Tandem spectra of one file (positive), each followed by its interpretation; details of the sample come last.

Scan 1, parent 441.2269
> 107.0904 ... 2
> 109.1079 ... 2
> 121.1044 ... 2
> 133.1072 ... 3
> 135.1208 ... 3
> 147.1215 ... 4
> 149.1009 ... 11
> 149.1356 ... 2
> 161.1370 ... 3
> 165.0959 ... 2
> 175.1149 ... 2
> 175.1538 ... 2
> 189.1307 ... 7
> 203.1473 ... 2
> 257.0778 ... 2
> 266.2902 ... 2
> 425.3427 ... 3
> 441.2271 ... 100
Ion formula C24H34NaO6+; adduct and structure open. This scan alone may not settle the call. tR 7.0 min.

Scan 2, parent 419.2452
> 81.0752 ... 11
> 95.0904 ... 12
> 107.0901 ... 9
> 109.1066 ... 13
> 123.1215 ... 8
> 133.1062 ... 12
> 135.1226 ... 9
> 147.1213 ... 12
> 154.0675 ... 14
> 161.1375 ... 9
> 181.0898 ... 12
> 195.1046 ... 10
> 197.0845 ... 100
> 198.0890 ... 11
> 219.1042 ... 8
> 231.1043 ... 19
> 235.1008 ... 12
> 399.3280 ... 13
Best ion formula, uncertain: C24H35O6+. This scan alone may not settle the call. Much of the strong signal is not assigned to this ion. tR 7.0 min.

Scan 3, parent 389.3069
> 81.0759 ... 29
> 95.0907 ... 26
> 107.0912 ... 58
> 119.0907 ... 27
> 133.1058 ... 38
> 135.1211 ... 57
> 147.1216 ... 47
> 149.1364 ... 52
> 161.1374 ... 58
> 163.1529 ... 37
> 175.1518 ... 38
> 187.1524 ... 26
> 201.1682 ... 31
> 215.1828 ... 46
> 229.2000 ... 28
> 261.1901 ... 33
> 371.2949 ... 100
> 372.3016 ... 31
Ion formula C25H41O3+; adduct and structure open. This scan alone may not settle the call. Much of the strong signal is not assigned to this ion. tR 7.0 min.

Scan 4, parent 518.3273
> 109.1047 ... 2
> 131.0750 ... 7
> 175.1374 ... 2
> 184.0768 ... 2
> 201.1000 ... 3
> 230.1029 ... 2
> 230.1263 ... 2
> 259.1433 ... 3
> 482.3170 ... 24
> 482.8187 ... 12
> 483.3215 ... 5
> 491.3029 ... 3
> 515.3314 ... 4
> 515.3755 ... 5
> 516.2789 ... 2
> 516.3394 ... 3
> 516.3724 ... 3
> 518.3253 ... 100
Best ion formula, uncertain: C26H49NO7P+. This scan alone may not settle the call. tR 7.1 min.

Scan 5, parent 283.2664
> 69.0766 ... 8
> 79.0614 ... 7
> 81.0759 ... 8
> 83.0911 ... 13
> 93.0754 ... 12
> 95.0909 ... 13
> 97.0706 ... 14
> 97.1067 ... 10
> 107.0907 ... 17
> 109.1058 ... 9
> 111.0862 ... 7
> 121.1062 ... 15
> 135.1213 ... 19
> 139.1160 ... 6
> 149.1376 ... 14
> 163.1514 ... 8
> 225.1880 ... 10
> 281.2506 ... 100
Best ion formula, uncertain: C18H35O2+. Much of the strong signal is not assigned to this ion. tR 7.2 min.

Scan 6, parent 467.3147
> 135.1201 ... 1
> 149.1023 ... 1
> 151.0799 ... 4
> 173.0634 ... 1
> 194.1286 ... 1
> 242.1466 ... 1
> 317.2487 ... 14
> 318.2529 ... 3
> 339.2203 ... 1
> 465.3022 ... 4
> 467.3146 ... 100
Best ion formula, uncertain: C28H44NaO4+. This scan alone may not settle the call. tR 7.2 min.

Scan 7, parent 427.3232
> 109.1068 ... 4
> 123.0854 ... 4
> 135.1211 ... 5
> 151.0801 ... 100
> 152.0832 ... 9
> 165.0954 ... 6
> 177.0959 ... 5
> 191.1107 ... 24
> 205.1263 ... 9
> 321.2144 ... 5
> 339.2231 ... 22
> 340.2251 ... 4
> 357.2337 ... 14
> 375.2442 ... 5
C28H43O3+; most likely C28H42O3 as [M+H]+. No structure assigned. Much of the strong signal is not assigned to this ion. tR 7.2 min.

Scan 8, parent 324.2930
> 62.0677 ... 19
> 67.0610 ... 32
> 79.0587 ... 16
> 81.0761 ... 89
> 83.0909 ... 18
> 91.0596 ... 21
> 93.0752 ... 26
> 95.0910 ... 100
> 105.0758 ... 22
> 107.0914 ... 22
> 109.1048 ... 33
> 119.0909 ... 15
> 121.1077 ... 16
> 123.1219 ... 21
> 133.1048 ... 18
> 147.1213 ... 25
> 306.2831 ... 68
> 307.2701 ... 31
Ion formula C20H38NO2+; adduct and structure open. This scan alone may not settle the call. Much of the strong signal is not assigned to this ion. tR 7.3 min.

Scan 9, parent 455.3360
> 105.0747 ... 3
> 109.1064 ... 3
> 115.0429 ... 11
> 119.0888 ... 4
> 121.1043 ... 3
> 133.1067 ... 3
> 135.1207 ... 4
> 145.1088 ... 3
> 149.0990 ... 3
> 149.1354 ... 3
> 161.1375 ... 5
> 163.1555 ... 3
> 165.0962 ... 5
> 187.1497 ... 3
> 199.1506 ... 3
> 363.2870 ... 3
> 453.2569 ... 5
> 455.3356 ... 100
Best ion formula, uncertain: C24H48NaO6+. This scan alone may not settle the call. tR 7.3 min.

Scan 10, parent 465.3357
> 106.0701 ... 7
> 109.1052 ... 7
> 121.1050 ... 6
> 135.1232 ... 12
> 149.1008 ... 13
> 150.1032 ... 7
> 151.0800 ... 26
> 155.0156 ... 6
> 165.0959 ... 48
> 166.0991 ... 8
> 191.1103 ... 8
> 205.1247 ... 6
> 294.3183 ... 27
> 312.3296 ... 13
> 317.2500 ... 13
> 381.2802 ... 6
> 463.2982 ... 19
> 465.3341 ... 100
Ion formula C29H46NaO3+; adduct and structure open. This ion alone may not settle the call. Much of the strong signal is not assigned to this ion. tR 7.4 min.

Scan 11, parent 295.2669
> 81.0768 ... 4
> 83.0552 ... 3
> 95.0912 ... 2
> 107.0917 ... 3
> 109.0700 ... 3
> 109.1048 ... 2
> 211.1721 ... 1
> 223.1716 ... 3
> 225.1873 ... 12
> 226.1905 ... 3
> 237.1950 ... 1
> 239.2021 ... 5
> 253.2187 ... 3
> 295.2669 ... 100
Fragment formulas: 253.2187 C16H29O2+, 239.2021 C15H27O2+, 225.1873 C14H25O2+. Best ion formula, uncertain: C19H35O2+. tR 7.4 min.

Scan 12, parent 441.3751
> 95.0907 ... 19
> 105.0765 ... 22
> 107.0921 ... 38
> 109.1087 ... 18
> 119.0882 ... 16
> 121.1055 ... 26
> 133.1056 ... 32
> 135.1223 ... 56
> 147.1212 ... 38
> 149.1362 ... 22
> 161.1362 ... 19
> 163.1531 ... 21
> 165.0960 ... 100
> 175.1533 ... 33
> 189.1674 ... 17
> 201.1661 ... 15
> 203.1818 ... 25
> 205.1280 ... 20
Best ion formula, uncertain: C30H49O2+. Much of the strong signal is not assigned to this ion. tR 7.6 min.

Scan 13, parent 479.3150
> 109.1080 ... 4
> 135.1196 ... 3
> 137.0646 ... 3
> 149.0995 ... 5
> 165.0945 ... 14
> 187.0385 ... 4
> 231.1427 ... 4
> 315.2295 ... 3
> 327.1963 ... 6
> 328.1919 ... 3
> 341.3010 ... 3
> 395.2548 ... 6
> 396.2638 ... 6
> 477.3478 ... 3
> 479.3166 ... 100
Best ion formula, uncertain: C29H44NaO4+. This scan alone may not settle the call. tR 7.6 min.

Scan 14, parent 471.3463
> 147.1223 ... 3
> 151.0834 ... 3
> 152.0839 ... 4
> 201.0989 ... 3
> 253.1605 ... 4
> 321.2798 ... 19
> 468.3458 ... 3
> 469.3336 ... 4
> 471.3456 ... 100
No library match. Tentative formulas, best first: C25H47N2O6+ 0.18. tR 7.8 min.

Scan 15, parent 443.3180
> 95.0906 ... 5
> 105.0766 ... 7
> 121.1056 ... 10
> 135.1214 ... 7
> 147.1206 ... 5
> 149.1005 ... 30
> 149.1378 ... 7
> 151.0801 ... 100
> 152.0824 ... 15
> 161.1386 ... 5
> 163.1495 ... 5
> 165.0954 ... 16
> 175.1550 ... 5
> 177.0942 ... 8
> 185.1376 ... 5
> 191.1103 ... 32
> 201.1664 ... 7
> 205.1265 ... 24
Best ion formula, uncertain: C28H43O4+. This scan alone may not settle the call. Much of the strong signal is not assigned to this ion. tR 7.9 min.

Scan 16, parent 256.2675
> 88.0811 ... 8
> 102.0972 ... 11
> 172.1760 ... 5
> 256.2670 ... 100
Best ion formula, uncertain: C16H34NO+. This scan alone may not settle the call. tR 7.9 min.

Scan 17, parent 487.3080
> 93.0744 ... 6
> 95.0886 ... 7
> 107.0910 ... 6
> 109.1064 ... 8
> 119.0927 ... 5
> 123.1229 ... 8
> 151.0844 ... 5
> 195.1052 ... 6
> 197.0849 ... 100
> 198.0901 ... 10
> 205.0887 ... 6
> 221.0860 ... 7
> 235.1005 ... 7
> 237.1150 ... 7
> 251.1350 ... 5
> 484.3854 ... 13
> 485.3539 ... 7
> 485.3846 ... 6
Ion formula C29H43O6+; adduct and structure open. This scan alone may not settle the call. Much of the strong signal is not assigned to this ion. tR 8.0 min.

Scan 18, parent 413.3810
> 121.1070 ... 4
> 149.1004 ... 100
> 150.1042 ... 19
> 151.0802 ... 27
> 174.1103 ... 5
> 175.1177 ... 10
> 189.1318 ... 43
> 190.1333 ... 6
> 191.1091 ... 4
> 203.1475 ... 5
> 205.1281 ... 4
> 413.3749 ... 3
Best ion formula, uncertain: C29H49O+. This scan alone may not settle the call. Much of the strong signal is not assigned to this ion. tR 8.0 min.

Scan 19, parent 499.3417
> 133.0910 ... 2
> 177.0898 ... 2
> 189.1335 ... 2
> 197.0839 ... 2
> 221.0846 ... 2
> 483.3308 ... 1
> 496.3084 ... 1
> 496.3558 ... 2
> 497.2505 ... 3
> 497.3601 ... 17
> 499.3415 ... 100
Best ion formula, uncertain: C29H48NaO5+. This scan alone may not settle the call. tR 8.1 min.

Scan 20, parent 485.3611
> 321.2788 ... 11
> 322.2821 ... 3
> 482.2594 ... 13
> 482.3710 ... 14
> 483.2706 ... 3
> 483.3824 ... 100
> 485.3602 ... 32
Ion formula C29H50NaO4+; adduct and structure open. This ion alone may not settle the call. Much of the strong signal is not assigned to this ion. tR 8.1 min.

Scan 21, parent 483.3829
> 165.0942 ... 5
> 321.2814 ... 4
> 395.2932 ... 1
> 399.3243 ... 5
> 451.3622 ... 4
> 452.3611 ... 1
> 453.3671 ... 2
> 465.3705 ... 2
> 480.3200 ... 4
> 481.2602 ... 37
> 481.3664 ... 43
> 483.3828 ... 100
Best ion formula, uncertain: C30H52NaO3+. This scan alone may not settle the call. tR 8.1 min.

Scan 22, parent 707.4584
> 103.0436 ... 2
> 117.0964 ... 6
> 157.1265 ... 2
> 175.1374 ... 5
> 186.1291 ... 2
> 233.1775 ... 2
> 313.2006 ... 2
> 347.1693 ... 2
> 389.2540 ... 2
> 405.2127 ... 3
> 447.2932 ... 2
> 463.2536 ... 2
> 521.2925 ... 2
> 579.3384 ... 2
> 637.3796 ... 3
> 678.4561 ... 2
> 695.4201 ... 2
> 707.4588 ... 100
Best ion formula, uncertain: C34H68NaO13+. This scan alone may not settle the call. tR 8.1 min.

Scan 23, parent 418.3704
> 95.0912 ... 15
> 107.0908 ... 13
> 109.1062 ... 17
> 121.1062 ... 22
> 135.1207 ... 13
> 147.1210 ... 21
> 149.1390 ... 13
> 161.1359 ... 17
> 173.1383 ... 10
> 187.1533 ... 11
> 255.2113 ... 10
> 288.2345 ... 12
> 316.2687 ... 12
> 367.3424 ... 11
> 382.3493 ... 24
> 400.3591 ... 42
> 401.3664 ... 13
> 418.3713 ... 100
Ion formula C27H48NO2+; adduct and structure open. tR 8.2 min.

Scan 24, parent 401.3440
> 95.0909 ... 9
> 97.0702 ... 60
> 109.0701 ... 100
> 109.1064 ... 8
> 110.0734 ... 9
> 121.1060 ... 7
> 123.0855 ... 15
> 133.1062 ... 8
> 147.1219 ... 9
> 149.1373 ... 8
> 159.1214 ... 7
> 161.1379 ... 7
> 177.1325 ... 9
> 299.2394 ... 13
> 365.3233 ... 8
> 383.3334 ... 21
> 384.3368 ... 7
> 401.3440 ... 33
C27H45O2+; most likely C27H44O2 as [M+H]+. No structure assigned. Much of the strong signal is not assigned to this ion. tR 8.2 min.

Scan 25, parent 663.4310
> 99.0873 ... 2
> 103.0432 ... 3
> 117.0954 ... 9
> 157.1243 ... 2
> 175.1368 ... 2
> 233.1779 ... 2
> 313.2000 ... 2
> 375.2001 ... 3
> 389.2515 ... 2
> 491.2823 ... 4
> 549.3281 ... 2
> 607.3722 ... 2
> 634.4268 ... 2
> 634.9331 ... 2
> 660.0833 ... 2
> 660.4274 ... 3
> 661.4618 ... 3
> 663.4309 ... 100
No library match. Formula: undetermined. Neutral losses: C4H8 to 607.3722. Small ions: 157.1243 C9H17O2+. tR 8.2 min.

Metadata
Source: Mus musculus
Acquired on: impact
Preparation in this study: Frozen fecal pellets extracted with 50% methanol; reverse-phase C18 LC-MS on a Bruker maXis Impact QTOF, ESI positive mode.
Sample: method: LC-MS C18 positive ESI, maXis Impact; infection phase: post; latitude and longitude as deposited: 32.84 N, 117.26 W; material: feces; time: day 35 post-infection; health: Chagas disease (infected); treatment: Trypanosoma cruzi infection (CL+Luc); extract: 50% methanol
